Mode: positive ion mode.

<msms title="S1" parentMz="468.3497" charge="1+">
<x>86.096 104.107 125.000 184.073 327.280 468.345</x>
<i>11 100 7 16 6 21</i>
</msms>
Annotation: By mass alone: 104.107 C5H14NO+, 86.096 C5H12N+. Commonly read as 104.107 (choline), though other structures fit. Elutes at 285 s.

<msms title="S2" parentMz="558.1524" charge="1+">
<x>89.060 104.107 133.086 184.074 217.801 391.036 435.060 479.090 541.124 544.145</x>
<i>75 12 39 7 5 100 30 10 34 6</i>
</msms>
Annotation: By mass alone: 133.086 C6H13O3+, 104.107 C5H14NO+, 89.060 C4H9O2+. Commonly read as 133.086 (polyethylene glycol unit), 89.060 (polyethylene glycol unit), though other structures fit. Elutes at 283 s.

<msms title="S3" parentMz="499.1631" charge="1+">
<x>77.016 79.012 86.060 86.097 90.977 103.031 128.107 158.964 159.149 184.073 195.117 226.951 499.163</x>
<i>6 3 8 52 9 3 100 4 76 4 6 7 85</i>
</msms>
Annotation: By mass alone: 159.149 C8H19N2O+, 128.107 C7H14NO+, 86.097 C5H12N+, 86.060 C4H8NO+. Elutes at 273 s.

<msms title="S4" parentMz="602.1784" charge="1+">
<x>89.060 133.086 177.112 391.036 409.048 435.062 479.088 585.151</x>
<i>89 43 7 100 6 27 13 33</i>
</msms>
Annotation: Mass differences fit NH3 to 585.151. By mass alone: 133.086 C6H13O3+, 89.060 C4H9O2+. Commonly read as 133.086 (polyethylene glycol unit), 89.060 (polyethylene glycol unit), though other structures fit. Elutes at 283 s.

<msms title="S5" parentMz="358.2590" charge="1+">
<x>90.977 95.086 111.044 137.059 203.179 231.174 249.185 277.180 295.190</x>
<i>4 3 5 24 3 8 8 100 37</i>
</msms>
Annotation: Tentatively COC(=O)CCCCCCCCCCC1(OC)OC(=O)C(C)=C1C or a related isomer (C19H32O5, [M+NH4]+). Elutes at 278 s.
Candidates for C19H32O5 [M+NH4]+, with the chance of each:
0.60 COC(=O)CCCCCCCCCCC1(OC)OC(=O)C(C)=C1C
0.04 COC1(OC)CC(=O)C(CCCCCCCCCCO)=C(C)C1=O
0.36 other
Peak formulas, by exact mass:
111.044 C6H7O2+
137.059 C8H9O2+
231.174 C16H23O+ (loss of C3H13NO4)
249.185 C16H25O2+ (loss of C3H11NO3)
277.180 C17H25O3+ (loss of C2H11NO2)
295.190 C17H27O4+ (loss of C2H9NO)

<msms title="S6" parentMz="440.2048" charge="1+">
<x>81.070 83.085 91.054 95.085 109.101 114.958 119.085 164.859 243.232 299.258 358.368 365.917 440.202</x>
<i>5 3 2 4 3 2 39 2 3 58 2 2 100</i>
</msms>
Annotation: By mass alone: 119.085 C9H11+, 109.101 C8H13+, 95.085 C7H11+, 83.085 C6H11+, 81.070 C6H9+. Elutes at 269 s.

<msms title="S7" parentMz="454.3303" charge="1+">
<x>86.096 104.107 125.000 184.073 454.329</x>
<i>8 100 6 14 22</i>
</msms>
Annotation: Likely the lipid LPC O-14:0 (C22H48NO6P, [M+H]+). Elutes at 272 s.
Peak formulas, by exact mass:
86.096 C5H12N+
104.107 C5H14NO+
125.000 C2H6O4P+
184.073 C5H15NO4P+
454.329 C22H49NO6P+ precursor

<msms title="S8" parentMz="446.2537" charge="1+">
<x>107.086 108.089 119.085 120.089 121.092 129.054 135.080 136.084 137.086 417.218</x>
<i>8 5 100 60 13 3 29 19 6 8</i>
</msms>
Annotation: Likely formula C25H32O6 ([M+NH4]+, ion C25H36NO6+). This scan alone may not settle the call. Elutes at 268 s.
Candidates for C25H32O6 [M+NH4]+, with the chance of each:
0.17 Cc1ccc(C2OC3COC(c4ccc(C(C)C)cc4)OC3C(C(O)CO)O2)cc1C
0.09 Cc1ccc(C2OCC3OC(c4ccc(C(C)C)cc4)OC(C(O)CO)C3O2)cc1C
0.04 Cc1ccc(C2OC(C(O)CO)C3OC(c4ccc(C)c(C)c4)OC(C)C3O2)cc1C
0.70 other
Peak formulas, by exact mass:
107.086 C8H11+
119.085 C9H11+
135.080 C9H11O+

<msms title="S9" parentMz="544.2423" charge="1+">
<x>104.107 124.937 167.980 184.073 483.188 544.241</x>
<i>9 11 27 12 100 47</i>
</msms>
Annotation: By mass alone: 104.107 C5H14NO+. Tentative formulas, best first: C24H39N3O9P+ (score 0.19, explains 80%). Elutes at 271 s.

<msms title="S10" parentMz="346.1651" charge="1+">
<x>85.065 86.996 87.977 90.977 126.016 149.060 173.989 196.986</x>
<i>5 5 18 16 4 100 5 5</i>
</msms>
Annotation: By mass alone: 85.065 C5H9O+. Tentative formulas, best first: C19H24NO5+ (score 0.47, explains 42%). Elutes at 278 s.

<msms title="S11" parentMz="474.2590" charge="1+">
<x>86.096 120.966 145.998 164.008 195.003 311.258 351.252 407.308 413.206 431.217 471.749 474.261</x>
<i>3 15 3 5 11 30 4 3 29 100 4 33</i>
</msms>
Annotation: Tentatively the lipid LPE 16:1 (C21H42NO7P, [M+Na]+). Elutes at 273 s.
Peak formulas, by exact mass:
164.008 C2H8NNaO4P+
195.003 C3H9NaO6P+
311.258 C19H35O3+ (loss of C2H7NNaO4P)
413.206 C19H35NaO6P+ (loss of C2H7NO)
431.217 C19H37NaO7P+ (loss of C2H5N)
474.261 C21H42NNaO7P+ precursor

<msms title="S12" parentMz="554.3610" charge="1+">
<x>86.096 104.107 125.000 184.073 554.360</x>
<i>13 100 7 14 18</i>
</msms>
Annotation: Best ion formula, uncertain: C30H53NO6P+. Class: Glycerophospholipids. Elutes at 286 s.
Peak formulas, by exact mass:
86.096 C5H12N+
104.107 C5H14NO+
125.000 C2H6O4P+
184.073 C5H15NO4P+
554.360 C30H53NO6P+ precursor

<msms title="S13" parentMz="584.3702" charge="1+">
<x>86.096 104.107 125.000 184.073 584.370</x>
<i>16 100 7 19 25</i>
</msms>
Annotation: Best ion formula, uncertain: C31H55NO7P+. Class: Glycerophospholipids. Elutes at 281 s.
Peak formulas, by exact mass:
86.096 C5H12N+
104.107 C5H14NO+
125.000 C2H6O4P+
184.073 C5H15NO4P+
584.370 C31H55NO7P+ precursor

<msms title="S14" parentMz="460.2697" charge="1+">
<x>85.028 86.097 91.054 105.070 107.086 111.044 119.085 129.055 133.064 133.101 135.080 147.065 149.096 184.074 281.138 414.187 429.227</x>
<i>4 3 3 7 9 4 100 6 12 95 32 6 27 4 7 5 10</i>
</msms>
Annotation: Best ion formula, uncertain: C26H38NO6+. Elutes at 282 s.
Peak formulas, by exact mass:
105.070 C8H9+
107.086 C8H11+
119.085 C9H11+
129.055 C6H9O3+
133.064 C9H9O+
133.101 C10H13+
135.080 C9H11O+
147.065 C6H11O4+
149.096 C10H13O+
281.138 C15H21O5+ (loss of C11H17NO)
429.227 C25H33O6+ (loss of CH5N)

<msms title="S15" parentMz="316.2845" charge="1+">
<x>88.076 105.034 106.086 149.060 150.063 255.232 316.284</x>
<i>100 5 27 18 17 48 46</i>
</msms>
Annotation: [M+H]+ of C18H37NO3; probably N,N-bis(2-hydroxyethyl)tetradecanamide, CCCCCCCCCCCCCC(=O)N(CCO)CCO or a near isomer. Class: Fatty Acyls. Elutes at 278 s.
Candidates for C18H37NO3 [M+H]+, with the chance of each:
0.70 N,N-bis(2-hydroxyethyl)tetradecanamide, CCCCCCCCCCCCCC(=O)N(CCO)CCO
0.30 other
Peak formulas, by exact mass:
88.076 C4H10NO+
106.086 C4H12NO2+
255.232 C16H31O2+ (loss of C2H7NO)
316.284 C18H38NO3+ precursor

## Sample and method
Organism: Tunicata
MS platform: 6545 Q-TOF LC/MS
Study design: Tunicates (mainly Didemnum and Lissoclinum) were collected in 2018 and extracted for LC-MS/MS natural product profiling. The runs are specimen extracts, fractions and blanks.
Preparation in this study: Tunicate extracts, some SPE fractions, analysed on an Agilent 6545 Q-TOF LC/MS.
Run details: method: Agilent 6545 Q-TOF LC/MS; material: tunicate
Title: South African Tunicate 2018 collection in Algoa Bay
